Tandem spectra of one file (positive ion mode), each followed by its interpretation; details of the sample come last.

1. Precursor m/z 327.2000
Very strong (>50%): 89.0598 [C4H9O2+ (*CCOCCO)] 258.9635 133.0859 [C6H13O3+ (*CCOCCOCCO)]. Strong (20-50%): 286.9582 304.9681 240.9531 283.1739 [C12H27O7+ loss of C2H4O]. Medium (5-20%): 73.0287 [C3H5O2+] 177.1125 [C8H17O4+ (*CCOCCOCCOCCO)] 87.0442 [C4H7O2+] 98.9844. Weak (<5%): 104.1069 304.9346.
Interpretation: [M+H]+ of C14H30O8, probably heptaethylene glycol, OCCOCCOCCOCCOCCOCCOCCO. This scan alone may not settle the call. (p = 0.77). It comes off at 0.2 min.
Ranked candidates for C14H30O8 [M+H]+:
0.77 heptaethylene glycol, OCCOCCOCCOCCOCCOCCOCCO
0.23 other

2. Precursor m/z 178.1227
Very strong (>50%): 178.1227 [precursor]. Strong (20-50%): 119.0492 [C8H7O+ loss of C3H9N] 118.0863. Medium (5-20%): 58.0656 [C3H8N+ loss of C8H8O] 131.0190 91.0543 [C7H7+ loss of C4H9NO] 73.0287 105.0336 [C7H5O+ loss of C4H11N] 154.0218. Weak (<5%): 64.0162 132.0177 128.9508 120.0526 145.0164 125.0188 155.0205 172.9525 130.0111 139.0162 146.9610 128.0214 146.0154 122.0136 173.0296 116.0137 154.0350 135.9456 126.0178.
Interpretation: [M]+ of C11H16NO; best candidate, uncertain: trimethyl(phenacyl)azanium, C[N+](C)(C)CC(=O)c1ccccc1. (p = 0.58). It comes off at 0.2 min.
Ranked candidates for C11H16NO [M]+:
0.58 trimethyl(phenacyl)azanium, C[N+](C)(C)CC(=O)c1ccccc1
0.42 other

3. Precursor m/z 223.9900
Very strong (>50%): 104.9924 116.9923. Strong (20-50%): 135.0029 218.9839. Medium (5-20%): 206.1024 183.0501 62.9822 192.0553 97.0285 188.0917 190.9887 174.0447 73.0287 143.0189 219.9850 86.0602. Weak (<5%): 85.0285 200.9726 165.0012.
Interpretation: Likely inorganic or metal-containing ion. This scan alone may not settle the call. (p = 0.75). It comes off at 0.2 min.

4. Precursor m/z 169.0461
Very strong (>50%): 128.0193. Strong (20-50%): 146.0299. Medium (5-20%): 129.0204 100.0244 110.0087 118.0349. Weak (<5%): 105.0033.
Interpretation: Reads as magnesium adduct ion (MgC5H9N2O3+). (p = 0.93). It comes off at 0.3 min.

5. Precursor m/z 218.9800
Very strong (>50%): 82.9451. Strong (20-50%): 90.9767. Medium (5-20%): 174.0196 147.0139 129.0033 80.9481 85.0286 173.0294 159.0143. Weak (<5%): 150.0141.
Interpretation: Likely inorganic or metal-containing ion. This scan alone may not settle the call. (p = 0.78). It comes off at 0.3 min.

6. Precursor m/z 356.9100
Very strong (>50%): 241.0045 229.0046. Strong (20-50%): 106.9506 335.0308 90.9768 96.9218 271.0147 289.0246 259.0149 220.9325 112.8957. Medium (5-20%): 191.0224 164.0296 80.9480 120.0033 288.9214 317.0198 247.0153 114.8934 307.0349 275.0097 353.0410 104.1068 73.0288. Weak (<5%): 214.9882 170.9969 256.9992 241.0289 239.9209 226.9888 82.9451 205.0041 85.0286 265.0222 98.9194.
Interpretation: Likely inorganic or metal-containing ion. This scan alone may not settle the call. (p = 0.66). It comes off at 0.3 min.

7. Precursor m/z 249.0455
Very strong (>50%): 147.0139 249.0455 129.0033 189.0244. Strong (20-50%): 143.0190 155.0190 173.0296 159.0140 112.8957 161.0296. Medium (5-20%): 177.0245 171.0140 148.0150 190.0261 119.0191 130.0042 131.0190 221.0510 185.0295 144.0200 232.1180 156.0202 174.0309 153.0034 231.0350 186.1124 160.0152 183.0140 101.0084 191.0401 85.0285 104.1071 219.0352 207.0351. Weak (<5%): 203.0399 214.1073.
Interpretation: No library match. Tentative formulas, best first: C6H9N4O7+, score 0.14. Precursor loses C2H4O2 to 189.0244. It comes off at 0.3 min.

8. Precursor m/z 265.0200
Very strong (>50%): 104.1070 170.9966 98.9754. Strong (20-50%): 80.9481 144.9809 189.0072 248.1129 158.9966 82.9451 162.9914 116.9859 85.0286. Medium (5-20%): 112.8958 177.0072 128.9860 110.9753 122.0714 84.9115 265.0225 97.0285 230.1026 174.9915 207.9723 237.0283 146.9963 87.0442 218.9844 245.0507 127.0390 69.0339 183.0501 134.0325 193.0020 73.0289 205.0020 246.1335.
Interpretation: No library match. Formula: undetermined. By mass alone: 73.0289 C3H5O2+. It comes off at 0.3 min.

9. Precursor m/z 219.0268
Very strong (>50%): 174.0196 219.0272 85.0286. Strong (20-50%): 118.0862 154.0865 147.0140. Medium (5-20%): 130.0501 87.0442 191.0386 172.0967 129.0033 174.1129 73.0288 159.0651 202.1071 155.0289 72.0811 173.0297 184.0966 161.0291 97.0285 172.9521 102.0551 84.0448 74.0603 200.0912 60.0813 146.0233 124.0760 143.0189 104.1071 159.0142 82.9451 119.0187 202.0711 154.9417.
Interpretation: Best ion formula, uncertain: C6H12KO6+. This scan alone may not settle the call. Much of the strong signal is not assigned to this ion. It comes off at 0.3 min.

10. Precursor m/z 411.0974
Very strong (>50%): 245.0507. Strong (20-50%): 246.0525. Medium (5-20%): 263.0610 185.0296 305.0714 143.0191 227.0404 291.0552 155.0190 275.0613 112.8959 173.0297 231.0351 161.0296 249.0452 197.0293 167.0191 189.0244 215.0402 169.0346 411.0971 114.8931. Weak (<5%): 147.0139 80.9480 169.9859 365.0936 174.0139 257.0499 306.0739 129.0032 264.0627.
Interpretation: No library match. Tentative formulas, best first: C15H25O9P2+, score 0.35. It comes off at 0.3 min.

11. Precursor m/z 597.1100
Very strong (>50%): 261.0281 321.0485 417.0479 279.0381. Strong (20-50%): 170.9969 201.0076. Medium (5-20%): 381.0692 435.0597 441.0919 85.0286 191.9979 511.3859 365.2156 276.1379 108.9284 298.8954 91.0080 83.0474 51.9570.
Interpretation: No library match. Formula: undetermined. Precursor loses C6H12O6 to 417.0479. By mass alone: 85.0286 C4H5O2+. It comes off at 0.3 min.

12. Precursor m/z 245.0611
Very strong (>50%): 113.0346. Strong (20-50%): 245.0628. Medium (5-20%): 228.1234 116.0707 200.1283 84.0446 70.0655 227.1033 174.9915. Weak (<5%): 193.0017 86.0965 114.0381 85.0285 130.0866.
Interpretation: Best ion formula, uncertain: C8H14NaO7+. This scan alone may not settle the call. Much of the strong signal is not assigned to this ion. It comes off at 0.4 min.

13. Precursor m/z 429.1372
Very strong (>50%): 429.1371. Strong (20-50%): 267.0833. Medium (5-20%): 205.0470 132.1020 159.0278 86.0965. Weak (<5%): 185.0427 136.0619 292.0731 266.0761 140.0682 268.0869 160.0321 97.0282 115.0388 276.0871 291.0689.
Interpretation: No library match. Formula: undetermined. Precursor loses C6H10O5 to 267.0833. By mass alone: 115.0388 C5H7O3+, 86.0965 C5H12N+. It comes off at 0.4 min.

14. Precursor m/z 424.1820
Very strong (>50%): 227.0916 [C11H15O5+ loss of C6H15NO6] 167.0703 [C9H11O3+] 177.0546 [C10H9O3+] 209.0810 [C11H13O4+]. Medium (5-20%): 149.0598 [C9H9O2+] 228.0952 168.0739 178.0580 155.0702 [C8H11O3+] 210.0846 85.0285 [C4H5O2+] 159.0445 [C10H7O2+]. Weak (<5%): 193.0031 137.0603 [C8H9O2+].
Interpretation: Tentatively COc1cc(C(O)C(CO)OC2OC(CO)C(O)C(O)C2O)cc(OC)c1O or a related isomer (C17H26O11, [M+NH4]+). (p = 0.51). It comes off at 0.4 min.
Ranked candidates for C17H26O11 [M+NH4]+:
0.15 COc1cc(C(O)C(O)CO)cc(OC)c1OC1OC(CO)C(O)C(O)C1O
0.13 COc1cc(C(O)C(CO)OC2OC(CO)C(O)C(O)C2O)cc(OC)c1O
0.12 COc1cc(C(OC2OC(CO)C(O)C(O)C2O)C(O)CO)cc(OC)c1O
0.03 COc1cc(C(O)C(O)COC2OC(CO)C(O)C(O)C2O)cc(OC)c1O
0.57 other

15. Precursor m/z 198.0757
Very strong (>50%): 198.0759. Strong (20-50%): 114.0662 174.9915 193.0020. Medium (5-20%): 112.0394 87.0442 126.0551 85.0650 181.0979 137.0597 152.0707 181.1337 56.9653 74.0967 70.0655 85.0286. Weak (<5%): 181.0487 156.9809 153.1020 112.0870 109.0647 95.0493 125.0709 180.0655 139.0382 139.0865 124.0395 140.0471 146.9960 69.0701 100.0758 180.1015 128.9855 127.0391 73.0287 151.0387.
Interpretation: Reads as calcium adduct ion (CaC3H16N3O4+). (p = 0.56). It comes off at 0.4 min.

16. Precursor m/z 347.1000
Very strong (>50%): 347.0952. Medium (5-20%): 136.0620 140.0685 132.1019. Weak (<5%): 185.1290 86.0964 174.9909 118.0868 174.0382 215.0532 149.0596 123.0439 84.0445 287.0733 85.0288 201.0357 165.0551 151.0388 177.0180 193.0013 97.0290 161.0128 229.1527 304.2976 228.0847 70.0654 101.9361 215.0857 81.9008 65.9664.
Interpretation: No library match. Formula: undetermined. By mass alone: 118.0868 C5H12NO2+, 97.0290 C5H5O2+, 86.0964 C5H12N+, 85.0288 C4H5O2+, 84.0445 C4H6NO+, 70.0654 C4H8N+. It comes off at 0.4 min.

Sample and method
Sample origin: Homo sapiens
Instrument: Q Exactive
Study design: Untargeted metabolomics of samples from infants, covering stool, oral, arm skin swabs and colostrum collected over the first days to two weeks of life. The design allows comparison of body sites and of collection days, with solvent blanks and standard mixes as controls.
Time: day 8
Material: oral cavity swab
Method: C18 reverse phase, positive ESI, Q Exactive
Extract: ethanol-water (9:1)
Tags: SEED, untargeted metabolomics, fecal
